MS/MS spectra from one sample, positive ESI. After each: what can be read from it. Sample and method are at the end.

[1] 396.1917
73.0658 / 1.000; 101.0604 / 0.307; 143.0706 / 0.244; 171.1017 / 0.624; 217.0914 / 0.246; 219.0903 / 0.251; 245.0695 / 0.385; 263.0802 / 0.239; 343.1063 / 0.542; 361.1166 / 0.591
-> Fragments with one fitting formula: 101.0604 C5H9O2+, 73.0658 C4H9O+. It comes off at 374 s.

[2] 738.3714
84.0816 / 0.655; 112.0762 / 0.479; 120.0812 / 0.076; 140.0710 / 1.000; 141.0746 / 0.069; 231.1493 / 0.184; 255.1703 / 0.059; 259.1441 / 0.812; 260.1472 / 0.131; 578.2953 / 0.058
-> Fragments with one fitting formula: 140.0710 C7H10NO2+, 120.0812 C8H10N+, 112.0762 C6H10NO+, 84.0816 C5H10N+. Often a marker: 84.0816 (lysine or pipecolate immonium); isomers are possible. It comes off at 363 s.

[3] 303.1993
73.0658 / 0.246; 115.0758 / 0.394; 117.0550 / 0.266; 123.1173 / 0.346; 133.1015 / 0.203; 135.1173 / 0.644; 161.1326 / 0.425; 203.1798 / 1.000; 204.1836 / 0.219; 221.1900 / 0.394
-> Candidate ion formulas, none certain: C16H31O3S+ 0.75. Assuming C16H31O3S+: peaks explained: 221.1900 C15H25O+, 203.1798 C15H23+, 161.1326 C12H17+, 135.1173 C10H15+, 133.1015 C10H13+, 123.1173 C9H15+, 117.0550 C5H9O3+, 115.0758 C6H11O2+, 73.0658 C4H9O+. It comes off at 360 s.

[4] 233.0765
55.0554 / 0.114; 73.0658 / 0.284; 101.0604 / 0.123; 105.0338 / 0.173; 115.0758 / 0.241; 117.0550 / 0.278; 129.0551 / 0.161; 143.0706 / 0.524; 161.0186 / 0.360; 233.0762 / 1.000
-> Fragments with one fitting formula: 129.0551 C6H9O3+, 117.0550 C5H9O3+, 101.0604 C5H9O2+. It comes off at 372 s.

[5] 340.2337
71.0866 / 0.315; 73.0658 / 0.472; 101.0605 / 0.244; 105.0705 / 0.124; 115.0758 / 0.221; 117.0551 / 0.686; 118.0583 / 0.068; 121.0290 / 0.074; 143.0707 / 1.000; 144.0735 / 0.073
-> Fragments with one fitting formula: 117.0551 C5H9O3+, 115.0758 C6H11O2+, 105.0705 C8H9+, 101.0605 C5H9O2+. It comes off at 361 s.

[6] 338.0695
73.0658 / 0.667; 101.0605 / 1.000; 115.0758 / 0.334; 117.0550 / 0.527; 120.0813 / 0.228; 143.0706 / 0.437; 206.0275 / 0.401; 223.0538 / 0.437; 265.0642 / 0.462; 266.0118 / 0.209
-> Mass differences fit C5H8O4 to 206.0275. Fragments with one fitting formula: 120.0813 C8H10N+, 117.0550 C5H9O3+, 115.0758 C6H11O2+, 101.0605 C5H9O2+. Often a marker: 120.0813 (phenylalanine immonium); isomers are possible. It comes off at 365 s.

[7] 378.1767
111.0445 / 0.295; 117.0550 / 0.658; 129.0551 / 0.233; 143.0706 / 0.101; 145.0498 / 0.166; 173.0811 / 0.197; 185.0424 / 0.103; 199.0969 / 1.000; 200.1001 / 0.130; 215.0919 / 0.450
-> Fragments with one fitting formula: 129.0551 C6H9O3+, 117.0550 C5H9O3+, 111.0445 C6H7O2+. It comes off at 371 s.

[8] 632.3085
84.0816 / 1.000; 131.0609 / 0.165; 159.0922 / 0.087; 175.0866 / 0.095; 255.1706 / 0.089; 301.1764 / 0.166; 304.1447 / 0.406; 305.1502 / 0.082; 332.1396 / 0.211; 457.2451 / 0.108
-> Fragments with one fitting formula: 159.0922 C10H11N2+, 131.0609 C8H7N2+, 84.0816 C5H10N+. Often a marker: 84.0816 (lysine or pipecolate immonium); isomers are possible. It comes off at 364 s.

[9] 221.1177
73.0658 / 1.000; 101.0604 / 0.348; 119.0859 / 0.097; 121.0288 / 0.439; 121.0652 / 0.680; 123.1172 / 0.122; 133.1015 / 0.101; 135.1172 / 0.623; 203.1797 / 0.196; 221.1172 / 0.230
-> Mass differences fit C3H2O3 to 135.1172. Fragments with one fitting formula: 135.1172 C10H15+, 133.1015 C10H13+, 123.1172 C9H15+, 121.0652 C8H9O+, 119.0859 C9H11+, 101.0604 C5H9O2+, 73.0658 C4H9O+. Candidate ion formulas, none certain: C13H17O3+ 0.47. It comes off at 360 s.

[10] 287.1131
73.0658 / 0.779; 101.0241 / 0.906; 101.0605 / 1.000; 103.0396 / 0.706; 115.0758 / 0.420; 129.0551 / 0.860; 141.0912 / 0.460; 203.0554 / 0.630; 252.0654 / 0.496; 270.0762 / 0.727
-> Fragments with one fitting formula: 129.0551 C6H9O3+, 115.0758 C6H11O2+, 103.0396 C4H7O3+, 101.0605 C5H9O2+, 101.0241 C4H5O3+. Candidate ion formulas, none certain: C14H15N4O3+ 0.36. It comes off at 370 s.

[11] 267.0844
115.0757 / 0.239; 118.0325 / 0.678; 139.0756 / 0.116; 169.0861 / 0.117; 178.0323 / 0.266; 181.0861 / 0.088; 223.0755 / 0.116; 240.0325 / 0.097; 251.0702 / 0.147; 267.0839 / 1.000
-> Ion formula probably C11H16NaO6+. Another ion of the same compound would help confirm this. It comes off at 369 s.

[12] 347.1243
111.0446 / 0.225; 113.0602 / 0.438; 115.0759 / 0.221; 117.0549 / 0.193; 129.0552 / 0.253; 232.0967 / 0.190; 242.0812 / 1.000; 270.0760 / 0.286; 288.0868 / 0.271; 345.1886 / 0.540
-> Fragments with one fitting formula: 129.0552 C6H9O3+, 117.0549 C5H9O3+, 115.0759 C6H11O2+, 113.0602 C6H9O2+, 111.0446 C6H7O2+. It comes off at 367 s.

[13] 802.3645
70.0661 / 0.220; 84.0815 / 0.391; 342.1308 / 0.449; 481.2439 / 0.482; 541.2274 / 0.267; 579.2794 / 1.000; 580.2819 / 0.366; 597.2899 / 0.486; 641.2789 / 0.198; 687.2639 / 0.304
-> Fragments with one fitting formula: 84.0815 C5H10N+. Often a marker: 84.0815 (lysine or pipecolate immonium); isomers are possible. It comes off at 368 s.

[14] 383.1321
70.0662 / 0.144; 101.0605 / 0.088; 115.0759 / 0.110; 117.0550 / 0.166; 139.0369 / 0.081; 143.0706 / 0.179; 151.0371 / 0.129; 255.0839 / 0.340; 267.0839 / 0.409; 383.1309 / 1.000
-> Fragments with one fitting formula: 117.0550 C5H9O3+, 115.0759 C6H11O2+, 101.0605 C5H9O2+. It comes off at 371 s.

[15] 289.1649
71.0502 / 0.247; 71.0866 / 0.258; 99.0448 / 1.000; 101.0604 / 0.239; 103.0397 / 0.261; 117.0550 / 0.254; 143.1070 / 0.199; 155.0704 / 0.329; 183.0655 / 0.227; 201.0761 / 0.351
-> Mass differences fit C6H10O4 to 143.1070. Fragments with one fitting formula: 143.1070 C8H15O2+, 117.0550 C5H9O3+, 103.0397 C4H7O3+, 101.0604 C5H9O2+, 99.0448 C5H7O2+. It comes off at 365 s.

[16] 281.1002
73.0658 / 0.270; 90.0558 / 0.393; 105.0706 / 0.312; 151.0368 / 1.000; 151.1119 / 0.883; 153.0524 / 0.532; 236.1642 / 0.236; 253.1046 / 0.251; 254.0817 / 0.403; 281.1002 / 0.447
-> Ion formula probably C14H17O6+. This scan alone may not settle the call. It comes off at 370 s.

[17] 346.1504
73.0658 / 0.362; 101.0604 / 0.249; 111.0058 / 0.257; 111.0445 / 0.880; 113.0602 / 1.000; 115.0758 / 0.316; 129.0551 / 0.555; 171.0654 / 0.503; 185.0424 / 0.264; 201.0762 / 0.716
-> Fragments with one fitting formula: 129.0551 C6H9O3+, 115.0758 C6H11O2+, 113.0602 C6H9O2+, 111.0445 C6H7O2+, 101.0604 C5H9O2+. Candidate ion formulas, none certain: C15H24NO8+ 0.15. It comes off at 373 s.

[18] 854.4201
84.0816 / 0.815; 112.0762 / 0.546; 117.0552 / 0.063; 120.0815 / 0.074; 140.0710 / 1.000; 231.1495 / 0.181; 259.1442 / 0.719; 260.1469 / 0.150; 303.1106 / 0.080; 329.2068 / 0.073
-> Fragments with one fitting formula: 140.0710 C7H10NO2+, 120.0815 C8H10N+, 117.0552 C5H9O3+, 112.0762 C6H10NO+, 84.0816 C5H10N+. Often a marker: 84.0816 (lysine or pipecolate immonium); isomers are possible. It comes off at 371 s.

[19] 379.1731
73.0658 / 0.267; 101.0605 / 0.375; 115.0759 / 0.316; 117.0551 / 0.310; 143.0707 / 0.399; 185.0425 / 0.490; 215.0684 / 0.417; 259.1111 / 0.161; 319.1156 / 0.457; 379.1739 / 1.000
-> Fragments with one fitting formula: 117.0551 C5H9O3+, 115.0759 C6H11O2+, 101.0605 C5H9O2+, 73.0658 C4H9O+. It comes off at 367 s.

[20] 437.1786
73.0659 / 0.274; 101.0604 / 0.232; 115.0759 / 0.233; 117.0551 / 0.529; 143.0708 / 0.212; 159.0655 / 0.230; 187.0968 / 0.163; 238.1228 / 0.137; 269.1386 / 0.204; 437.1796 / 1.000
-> Fragments with one fitting formula: 117.0551 C5H9O3+, 115.0759 C6H11O2+, 101.0604 C5H9O2+. It comes off at 365 s.

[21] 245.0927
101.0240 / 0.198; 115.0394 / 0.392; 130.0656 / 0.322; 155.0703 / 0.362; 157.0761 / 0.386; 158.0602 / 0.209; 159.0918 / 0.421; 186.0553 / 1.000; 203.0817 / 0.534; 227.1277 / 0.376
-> C13H13N2O3+; most likely C13H12N2O3 as [M+H]+. No structure assigned. Estimated probability 0.82. It comes off at 362 s.
Peaks:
  m/z 101.0240 C4H5O3+
  m/z 115.0394 C5H7O3+
  m/z 130.0656 C9H8N+
  m/z 157.0761 C10H9N2+ (loss of C3H4O3)
  m/z 158.0602 C10H8NO+ (loss of C3H5NO2)
  m/z 159.0918 C10H11N2+ (loss of C3H2O3)
  m/z 186.0553 C11H8NO2+ (loss of C2H5NO)
  m/z 203.0817 C11H11N2O2+ (loss of C2H2O)

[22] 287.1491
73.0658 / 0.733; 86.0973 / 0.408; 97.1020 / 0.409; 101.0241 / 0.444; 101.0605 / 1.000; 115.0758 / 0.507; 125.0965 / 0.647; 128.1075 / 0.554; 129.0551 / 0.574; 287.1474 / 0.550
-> Mass differences fit C6H10O5 to 125.0965. Fragments with one fitting formula: 129.0551 C6H9O3+, 128.1075 C7H14NO+, 125.0965 C8H13O+, 115.0758 C6H11O2+, 101.0605 C5H9O2+, 101.0241 C4H5O3+, 97.1020 C7H13+, 86.0973 C5H12N+, 73.0658 C4H9O+. Often a marker: 86.0973 (leucine or isoleucine immonium); isomers are possible. It comes off at 359 s.

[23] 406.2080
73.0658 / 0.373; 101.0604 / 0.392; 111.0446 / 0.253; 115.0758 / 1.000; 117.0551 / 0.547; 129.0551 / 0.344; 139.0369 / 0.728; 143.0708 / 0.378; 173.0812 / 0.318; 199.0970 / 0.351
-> Fragments with one fitting formula: 129.0551 C6H9O3+, 117.0551 C5H9O3+, 115.0758 C6H11O2+, 111.0446 C6H7O2+, 101.0604 C5H9O2+. It comes off at 371 s.

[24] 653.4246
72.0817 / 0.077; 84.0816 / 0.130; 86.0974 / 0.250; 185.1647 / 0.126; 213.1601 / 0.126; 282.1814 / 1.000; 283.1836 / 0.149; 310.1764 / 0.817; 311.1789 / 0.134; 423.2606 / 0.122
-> Fragments with one fitting formula: 86.0974 C5H12N+, 84.0816 C5H10N+, 72.0817 C4H10N+. Often a marker: 86.0974 (leucine or isoleucine immonium); isomers are possible. It comes off at 370 s.

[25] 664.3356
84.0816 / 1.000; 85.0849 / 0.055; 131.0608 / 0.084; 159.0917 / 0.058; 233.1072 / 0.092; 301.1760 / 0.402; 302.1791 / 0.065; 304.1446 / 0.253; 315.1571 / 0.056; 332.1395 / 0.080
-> Fragments with one fitting formula: 159.0917 C10H11N2+, 131.0608 C8H7N2+, 84.0816 C5H10N+. Often a marker: 84.0816 (lysine or pipecolate immonium); isomers are possible. It comes off at 362 s.

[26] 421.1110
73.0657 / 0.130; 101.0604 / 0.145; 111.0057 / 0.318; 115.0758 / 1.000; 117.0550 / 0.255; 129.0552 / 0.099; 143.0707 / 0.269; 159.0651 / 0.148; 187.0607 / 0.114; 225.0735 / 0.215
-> Fragments with one fitting formula: 129.0552 C6H9O3+, 117.0550 C5H9O3+, 115.0758 C6H11O2+, 101.0604 C5H9O2+, 73.0657 C4H9O+. It comes off at 368 s.

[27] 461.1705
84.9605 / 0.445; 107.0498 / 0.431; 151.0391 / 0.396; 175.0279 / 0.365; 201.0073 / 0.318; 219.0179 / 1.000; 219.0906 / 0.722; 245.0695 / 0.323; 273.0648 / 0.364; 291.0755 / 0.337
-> Fragments with one fitting formula: 107.0498 C7H7O+. It comes off at 373 s.

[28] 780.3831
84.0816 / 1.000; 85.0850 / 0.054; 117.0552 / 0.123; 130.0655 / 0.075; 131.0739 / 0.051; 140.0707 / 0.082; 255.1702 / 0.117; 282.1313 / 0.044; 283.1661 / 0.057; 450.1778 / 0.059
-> Fragments with one fitting formula: 130.0655 C9H8N+, 117.0552 C5H9O3+, 84.0816 C5H10N+. Often a marker: 84.0816 (lysine or pipecolate immonium); isomers are possible. It comes off at 360 s.

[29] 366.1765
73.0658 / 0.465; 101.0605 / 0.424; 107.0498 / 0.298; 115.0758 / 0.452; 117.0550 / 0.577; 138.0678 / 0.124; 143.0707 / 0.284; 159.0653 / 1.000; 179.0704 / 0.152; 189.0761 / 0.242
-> Fragments with one fitting formula: 117.0550 C5H9O3+, 115.0758 C6H11O2+, 107.0498 C7H7O+, 101.0605 C5H9O2+, 73.0658 C4H9O+. Candidate ion formulas, none certain: C15H28NO9+ 0.48. It comes off at 359 s.

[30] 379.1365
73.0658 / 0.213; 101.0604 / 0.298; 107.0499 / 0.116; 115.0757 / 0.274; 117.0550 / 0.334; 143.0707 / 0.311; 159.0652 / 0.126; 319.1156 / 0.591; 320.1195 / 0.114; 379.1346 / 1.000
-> Mass differences fit C2H4O2 to 319.1156. Fragments with one fitting formula: 117.0550 C5H9O3+, 115.0757 C6H11O2+, 107.0499 C7H7O+, 101.0604 C5H9O2+. Candidate ion formulas, none certain: C17H24NaO8+ 0.14. It comes off at 364 s.

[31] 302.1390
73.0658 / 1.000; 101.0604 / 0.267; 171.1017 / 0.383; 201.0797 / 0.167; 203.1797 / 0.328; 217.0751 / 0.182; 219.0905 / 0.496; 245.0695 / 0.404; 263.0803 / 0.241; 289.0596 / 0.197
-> Candidate ion formulas, none certain: C17H20NO4+ 0.73. Top candidate: [M+H]+ of C17H19NO4. Assuming C17H20NO4+: peaks explained: 171.1017 C9H15O3+, 101.0604 C5H9O2+, 73.0658 C4H9O+. It comes off at 374 s.

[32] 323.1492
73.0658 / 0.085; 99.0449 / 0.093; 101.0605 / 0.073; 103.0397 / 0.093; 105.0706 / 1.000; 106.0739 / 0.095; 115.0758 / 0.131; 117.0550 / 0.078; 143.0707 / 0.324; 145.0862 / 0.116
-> Ion formula probably C17H23O6+. Estimated probability 0.54. It comes off at 368 s.
Peaks:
  m/z 73.0658 C4H9O+
  m/z 99.0449 C5H7O2+
  m/z 101.0605 C5H9O2+
  m/z 103.0397 C4H7O3+
  m/z 105.0706 C8H9+
  m/z 115.0758 C6H11O2+
  m/z 117.0550 C5H9O3+
  m/z 145.0862 C7H13O3+

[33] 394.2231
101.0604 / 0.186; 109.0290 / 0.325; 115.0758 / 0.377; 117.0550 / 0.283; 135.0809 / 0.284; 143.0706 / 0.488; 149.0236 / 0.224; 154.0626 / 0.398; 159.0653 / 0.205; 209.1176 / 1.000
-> Likely Bisphenol A bis(2,3-dihydroxypropyl) ether, CC(C)(c1ccc(OCC(O)CO)cc1)c1ccc(OCC(O)CO)cc1 or a close isomer (C21H28O6, [M+NH4]+). Class: Benzene and substituted derivatives. Estimated probability 0.79. It comes off at 361 s.
Peaks:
  m/z 101.0604 C5H9O2+
  m/z 109.0290 C6H5O2+
  m/z 115.0758 C6H11O2+
  m/z 117.0550 C5H9O3+
  m/z 135.0809 C9H11O+
  m/z 149.0236 C8H5O3+
  m/z 154.0626 C8H10O3+•
  m/z 159.0653 C7H11O4+
  m/z 209.1176 C12H17O3+
Structure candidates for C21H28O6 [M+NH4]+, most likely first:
  Bisphenol A bis(2,3-dihydroxypropyl) ether, CC(C)(c1ccc(OCC(O)CO)cc1)c1ccc(OCC(O)CO)cc1 (18%)
  other (82%)

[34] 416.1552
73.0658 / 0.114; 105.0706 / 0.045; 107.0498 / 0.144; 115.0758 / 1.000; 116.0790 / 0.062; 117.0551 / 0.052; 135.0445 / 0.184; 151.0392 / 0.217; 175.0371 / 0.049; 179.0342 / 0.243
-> Fragments with one fitting formula: 117.0551 C5H9O3+, 115.0758 C6H11O2+, 107.0498 C7H7O+. It comes off at 364 s.

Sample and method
Source: Fusarium fujikuroi
Mass spectrometer: Q Exactive
Material: culture extract
Medium: high-nitrogen ICI medium (60 mM NH4NO3)
Treatment: unconditioned medium control
Project: Fusarium
Tags: Co-Culture 10% ICI 100% ICI
